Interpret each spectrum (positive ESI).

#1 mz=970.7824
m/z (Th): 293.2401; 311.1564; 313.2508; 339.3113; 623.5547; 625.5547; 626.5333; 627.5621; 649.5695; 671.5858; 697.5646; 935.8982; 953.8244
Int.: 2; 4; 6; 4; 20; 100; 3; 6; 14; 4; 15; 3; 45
ion: -; -; -; -; C46H71+; C42H73O3+; -; -; C48H73+; -; C44H75NO5+•; -; -
Call: Ion formula probably C63H104NO6+. Confidence 0.50. It comes off at 3909 s.

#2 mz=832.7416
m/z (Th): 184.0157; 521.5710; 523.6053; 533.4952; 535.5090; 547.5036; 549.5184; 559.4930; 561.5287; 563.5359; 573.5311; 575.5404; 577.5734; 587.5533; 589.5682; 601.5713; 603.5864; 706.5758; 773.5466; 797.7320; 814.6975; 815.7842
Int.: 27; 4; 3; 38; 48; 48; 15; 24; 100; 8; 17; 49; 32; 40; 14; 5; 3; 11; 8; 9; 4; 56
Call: Ion formula probably C52H98NO6+. A better scan would help confirm this. It comes off at 3931 s.

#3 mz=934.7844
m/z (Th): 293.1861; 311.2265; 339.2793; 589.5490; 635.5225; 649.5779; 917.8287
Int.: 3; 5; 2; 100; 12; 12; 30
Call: Ion formula probably C60H104NO6+. Much of the strong signal is not assigned to this ion. It comes off at 3964 s.

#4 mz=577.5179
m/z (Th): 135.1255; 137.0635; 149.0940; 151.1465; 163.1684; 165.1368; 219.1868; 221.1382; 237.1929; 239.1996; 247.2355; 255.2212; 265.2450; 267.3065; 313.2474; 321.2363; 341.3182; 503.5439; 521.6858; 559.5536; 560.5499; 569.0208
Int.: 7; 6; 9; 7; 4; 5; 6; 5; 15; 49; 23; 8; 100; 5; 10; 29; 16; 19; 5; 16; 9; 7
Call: Ion formula probably C37H69O4+. A better scan would help confirm this. Much of the strong signal is not assigned to this ion. It comes off at 3920 s.

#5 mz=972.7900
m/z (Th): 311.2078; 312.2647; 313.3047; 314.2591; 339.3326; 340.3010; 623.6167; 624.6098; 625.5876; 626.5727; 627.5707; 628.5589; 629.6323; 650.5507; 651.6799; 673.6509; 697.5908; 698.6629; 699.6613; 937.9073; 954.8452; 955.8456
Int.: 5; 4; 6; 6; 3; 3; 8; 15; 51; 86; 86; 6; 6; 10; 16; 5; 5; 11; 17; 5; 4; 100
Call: Ion formula C63H104NO6+; adduct and structure open. Likely class: Glycerolipids. What was isolated is the M+2 isotope of that ion. Confidence 0.94. It comes off at 3910 s.

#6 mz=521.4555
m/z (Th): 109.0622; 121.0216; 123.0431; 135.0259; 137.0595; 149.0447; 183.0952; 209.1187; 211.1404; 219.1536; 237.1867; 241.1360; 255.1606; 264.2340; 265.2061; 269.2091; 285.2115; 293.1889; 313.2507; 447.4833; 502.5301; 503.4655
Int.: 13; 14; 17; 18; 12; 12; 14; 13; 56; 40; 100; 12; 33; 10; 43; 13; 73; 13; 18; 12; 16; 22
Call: Ion formula C33H61O4+; adduct and structure open. A better scan would help confirm this. Much of the strong signal is not assigned to this ion. It comes off at 3971 s.

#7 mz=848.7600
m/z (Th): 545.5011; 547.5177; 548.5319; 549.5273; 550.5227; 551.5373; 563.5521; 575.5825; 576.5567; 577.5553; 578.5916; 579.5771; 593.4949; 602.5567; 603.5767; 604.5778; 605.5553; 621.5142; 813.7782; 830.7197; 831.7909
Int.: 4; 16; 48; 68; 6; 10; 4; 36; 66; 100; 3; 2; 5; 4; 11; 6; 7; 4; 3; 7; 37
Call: Ion formula probably C53H100NO6+. What was isolated is the M+2 isotope of that ion. It comes off at 3957 s.

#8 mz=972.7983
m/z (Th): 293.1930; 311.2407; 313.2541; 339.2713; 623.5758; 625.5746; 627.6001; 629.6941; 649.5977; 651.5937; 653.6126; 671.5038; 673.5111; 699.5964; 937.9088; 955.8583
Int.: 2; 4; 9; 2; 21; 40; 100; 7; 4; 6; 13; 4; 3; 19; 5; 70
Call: Ion formula probably C63H106NO6+. A better scan would help confirm this. It comes off at 3975 s.

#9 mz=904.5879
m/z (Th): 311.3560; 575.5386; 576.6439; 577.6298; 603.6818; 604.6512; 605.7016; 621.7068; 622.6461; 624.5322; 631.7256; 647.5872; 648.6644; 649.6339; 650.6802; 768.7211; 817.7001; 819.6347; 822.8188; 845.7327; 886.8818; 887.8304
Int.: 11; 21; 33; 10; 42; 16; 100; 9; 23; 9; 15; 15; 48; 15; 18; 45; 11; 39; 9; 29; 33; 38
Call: Ion formula probably C47H87NO13P+. A better scan would help confirm this. It comes off at 3937 s.

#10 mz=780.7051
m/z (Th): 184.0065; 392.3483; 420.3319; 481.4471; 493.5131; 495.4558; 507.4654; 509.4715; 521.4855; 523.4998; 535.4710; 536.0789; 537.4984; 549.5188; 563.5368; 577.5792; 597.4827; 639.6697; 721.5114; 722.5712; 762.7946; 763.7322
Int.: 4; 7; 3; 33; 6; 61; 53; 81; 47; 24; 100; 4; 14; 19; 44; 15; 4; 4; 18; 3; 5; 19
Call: Ion formula probably C48H94NO6+. It comes off at 3914 s.

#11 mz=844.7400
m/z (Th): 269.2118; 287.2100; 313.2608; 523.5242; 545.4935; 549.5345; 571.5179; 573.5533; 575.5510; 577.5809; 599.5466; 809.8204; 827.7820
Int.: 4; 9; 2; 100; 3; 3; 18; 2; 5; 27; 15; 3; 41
ion: C16H29O3+; -; -; C38H67+; -; -; -; -; -; -; -; -; -
Call: Ion formula probably C53H98NO6+. Confidence 0.81. It comes off at 3953 s.

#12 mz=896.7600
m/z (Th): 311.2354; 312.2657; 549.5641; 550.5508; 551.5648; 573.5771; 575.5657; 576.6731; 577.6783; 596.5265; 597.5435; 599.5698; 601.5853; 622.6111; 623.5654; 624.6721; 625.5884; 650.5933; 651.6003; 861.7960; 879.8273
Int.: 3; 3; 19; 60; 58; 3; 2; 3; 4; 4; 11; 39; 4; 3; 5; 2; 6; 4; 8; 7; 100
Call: Ion formula probably C57H100NO6+. What was isolated is the M+2 isotope of that ion. It comes off at 3907 s.

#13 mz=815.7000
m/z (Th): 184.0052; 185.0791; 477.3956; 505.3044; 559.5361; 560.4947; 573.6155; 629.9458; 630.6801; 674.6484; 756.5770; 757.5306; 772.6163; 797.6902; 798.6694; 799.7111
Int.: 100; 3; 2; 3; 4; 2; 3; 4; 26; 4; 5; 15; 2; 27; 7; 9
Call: Ion formula C47H96N2O6P+; adduct and structure open. A better scan would help confirm this. Much of the strong signal is not assigned to this ion. It comes off at 3890 s.

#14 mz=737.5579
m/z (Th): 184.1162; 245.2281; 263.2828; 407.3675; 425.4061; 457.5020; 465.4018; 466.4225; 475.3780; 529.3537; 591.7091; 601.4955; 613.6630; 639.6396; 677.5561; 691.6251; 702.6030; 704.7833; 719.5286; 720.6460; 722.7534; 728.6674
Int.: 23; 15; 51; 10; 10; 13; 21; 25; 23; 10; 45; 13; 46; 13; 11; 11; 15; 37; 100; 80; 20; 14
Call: Ion formula probably C42H78N2O6P+. A better scan would help confirm this. It comes off at 3949 s.

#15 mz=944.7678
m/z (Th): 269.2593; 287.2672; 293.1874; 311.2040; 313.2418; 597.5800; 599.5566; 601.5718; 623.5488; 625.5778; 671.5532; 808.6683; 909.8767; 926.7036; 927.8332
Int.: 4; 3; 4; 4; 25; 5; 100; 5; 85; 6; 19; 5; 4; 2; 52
ion: -; -; -; -; -; C38H77O4+; C44H71+; C44H73+; -; C39H77O5+; -; -; -; -; -
Call: Ion formula probably C61H102NO6+. Confidence 0.70. It comes off at 3905 s.

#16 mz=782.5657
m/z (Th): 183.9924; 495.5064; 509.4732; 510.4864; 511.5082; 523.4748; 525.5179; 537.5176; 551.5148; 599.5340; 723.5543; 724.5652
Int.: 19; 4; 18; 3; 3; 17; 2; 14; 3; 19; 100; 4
ion: C7H5O4P+•; -; C36H61O+; -; -; C36H61NO+•; -; -; -; -; C42H78NO6P+•; -
Call: A weak lead: PC 36:4, C44H80NO8P, [M+H]+. A better scan would help confirm this. Confidence 0.62. It comes off at 3939 s.

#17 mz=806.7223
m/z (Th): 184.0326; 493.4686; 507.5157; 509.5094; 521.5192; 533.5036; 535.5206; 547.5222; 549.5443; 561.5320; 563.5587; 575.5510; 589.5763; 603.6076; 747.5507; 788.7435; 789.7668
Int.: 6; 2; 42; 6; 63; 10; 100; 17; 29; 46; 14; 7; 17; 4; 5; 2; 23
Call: Ion formula C50H96NO6+; adduct and structure open. A better scan would help confirm this. It comes off at 3911 s.

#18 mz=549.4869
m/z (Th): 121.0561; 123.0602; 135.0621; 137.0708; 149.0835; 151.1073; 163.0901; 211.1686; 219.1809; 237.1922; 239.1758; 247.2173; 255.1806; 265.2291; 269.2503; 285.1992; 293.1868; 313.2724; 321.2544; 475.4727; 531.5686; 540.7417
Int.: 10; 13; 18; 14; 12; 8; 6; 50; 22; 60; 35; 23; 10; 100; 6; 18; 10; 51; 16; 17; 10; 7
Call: Ion formula C35H65O4+; adduct and structure open. A better scan would help confirm this. Much of the strong signal is not assigned to this ion. It comes off at 3959 s.

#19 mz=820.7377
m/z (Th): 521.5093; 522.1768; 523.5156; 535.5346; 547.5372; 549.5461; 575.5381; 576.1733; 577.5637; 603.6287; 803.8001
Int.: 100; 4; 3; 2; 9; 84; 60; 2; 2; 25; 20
ion: -; -; -; -; -; -; C38H71O3+; -; -; -; -
Call: Ion formula C51H98NO6+; adduct and structure open. Likely class: Glycerolipids. A better scan would help confirm this. Confidence 0.98. It comes off at 3944 s.

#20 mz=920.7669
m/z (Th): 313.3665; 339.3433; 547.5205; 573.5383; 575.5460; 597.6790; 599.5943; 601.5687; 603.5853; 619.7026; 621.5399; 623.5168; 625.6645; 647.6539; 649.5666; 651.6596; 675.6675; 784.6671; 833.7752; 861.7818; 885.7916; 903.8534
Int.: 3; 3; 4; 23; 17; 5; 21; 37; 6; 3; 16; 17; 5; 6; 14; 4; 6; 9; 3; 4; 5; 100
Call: Ion formula probably C59H102NO6+. It comes off at 3892 s.

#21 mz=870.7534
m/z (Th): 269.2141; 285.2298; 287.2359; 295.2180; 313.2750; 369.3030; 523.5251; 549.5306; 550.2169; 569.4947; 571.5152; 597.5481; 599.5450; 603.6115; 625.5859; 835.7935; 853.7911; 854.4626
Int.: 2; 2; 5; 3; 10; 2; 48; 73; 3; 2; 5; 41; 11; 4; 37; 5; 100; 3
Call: Ion formula probably C55H100NO6+. It comes off at 3960 s.

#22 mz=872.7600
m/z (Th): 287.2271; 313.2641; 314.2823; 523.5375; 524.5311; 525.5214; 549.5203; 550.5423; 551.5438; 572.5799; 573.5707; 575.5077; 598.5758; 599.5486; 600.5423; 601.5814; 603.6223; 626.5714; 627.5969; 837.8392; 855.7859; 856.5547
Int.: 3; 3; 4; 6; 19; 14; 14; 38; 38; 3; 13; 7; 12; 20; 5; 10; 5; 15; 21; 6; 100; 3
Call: Ion formula probably C55H100NO6+. What was isolated is the M+2 isotope of that ion. It comes off at 3950 s.

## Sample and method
Organism: Homo sapiens
Acquired on: LTQ Orbitrap Velos
Preparation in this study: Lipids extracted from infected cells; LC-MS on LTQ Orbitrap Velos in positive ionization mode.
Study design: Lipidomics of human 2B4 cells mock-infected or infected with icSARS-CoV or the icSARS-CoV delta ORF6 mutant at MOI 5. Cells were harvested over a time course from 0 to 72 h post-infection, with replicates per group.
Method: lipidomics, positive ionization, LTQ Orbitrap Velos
Treatment: mock infection
Time: 12 h post-infection
Dose: MOI 5
Material: cells
Strain: 2B4
Data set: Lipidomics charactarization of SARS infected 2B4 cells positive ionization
Keywords: proteomics
MassIVE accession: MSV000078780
